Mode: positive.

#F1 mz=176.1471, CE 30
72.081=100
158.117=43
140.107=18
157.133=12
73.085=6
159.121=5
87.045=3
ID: Likely formula C8H18N2O2 ([M+H]+, ion C8H19N2O2+). The selected precursor is its M+1 isotope peak. Elutes at 945 s.

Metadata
Source: Mus musculus gut microbiota
Mass spectrometer: Thermo Q Exactive Orbitrap
Treatment: 13C-cellulose
Time: 24 h
Dose: 4 g/L
Method: HILIC positive mode
Material: culture medium of fecal microbiota
This injection: matrix: Media
Data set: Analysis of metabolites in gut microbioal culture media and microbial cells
